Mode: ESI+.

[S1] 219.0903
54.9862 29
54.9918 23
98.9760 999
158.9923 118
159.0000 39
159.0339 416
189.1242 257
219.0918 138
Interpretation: Reads as metal adduct ion. Retention time: 67 s.

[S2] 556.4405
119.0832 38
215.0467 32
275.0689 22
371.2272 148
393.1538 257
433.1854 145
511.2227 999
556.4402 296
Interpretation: Ion formula probably C28H62NO9+. Some main peaks are unassigned, so the spectrum may be mixed. Retention time: 63 s.

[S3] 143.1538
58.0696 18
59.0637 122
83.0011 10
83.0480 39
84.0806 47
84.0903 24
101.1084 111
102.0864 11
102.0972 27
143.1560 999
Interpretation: Precursor loses C3H9N to 84.0806. Small ions: 101.1084 C5H13N2+, 84.0806 C5H10N+. Often a marker: 84.0806 (lysine or pipecolate immonium); isomers are possible. No confident formula. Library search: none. Retention time: 64 s.

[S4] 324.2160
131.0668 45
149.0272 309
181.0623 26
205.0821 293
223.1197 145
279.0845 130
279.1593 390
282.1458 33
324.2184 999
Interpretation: Ion formula C18H30NO4+; adduct and structure open. A better scan would help confirm this. Retention time: 65 s.

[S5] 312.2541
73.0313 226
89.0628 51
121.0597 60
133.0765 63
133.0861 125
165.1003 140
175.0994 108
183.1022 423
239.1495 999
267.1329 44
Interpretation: Ion formula C18H34NO3+; adduct and structure open. Retention time: 65 s.

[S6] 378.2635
83.0849 175 C6H11+
100.1133 681 C6H14N+
139.0109 65
149.0257 51
256.9605 283
257.9667 357
274.9764 92
378.2645 999 precursor
Interpretation: Ion C22H36NO4+, likely [M+H]+ of C22H35NO4; structure open. Retention time: 66 s.
Possible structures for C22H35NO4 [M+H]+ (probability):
  17% CCCCCCCCOC(=O)c1ccccc1C(=O)OCCN(CC)CC
  83% something else

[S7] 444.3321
121.0641 56 C8H9O+
133.0866 182
165.0897 98
233.1920 65 C16H25O+
277.2239 42
279.9720 57
315.1790 489 C16H27O6+
347.3182 48
427.3047 590 C24H43O6+ loss of NH3
444.3306 999 precursor
Interpretation: Tentatively CC(C)(C)CC(C)(C)c1ccc(OCCOCCOCCOCCOCCO)cc1 or a related isomer (C24H42O6, [M+NH4]+). Likely class: Benzene and substituted derivatives. Retention time: 68 s.
Possible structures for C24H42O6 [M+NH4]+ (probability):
  44% CC(C)(C)CC(C)(C)c1ccc(OCCOCCOCCOCCOCCO)cc1
  56% something else

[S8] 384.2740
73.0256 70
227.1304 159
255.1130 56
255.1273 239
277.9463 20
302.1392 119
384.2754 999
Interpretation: Ion formula probably C21H38NO5+. A better scan would help confirm this. Retention time: 66 s.

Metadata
Source: Homo sapiens
This injection: method: QTOF positive mode; treatment: one hour after acute exercise; material: subcutaneous adipose tissue
Title: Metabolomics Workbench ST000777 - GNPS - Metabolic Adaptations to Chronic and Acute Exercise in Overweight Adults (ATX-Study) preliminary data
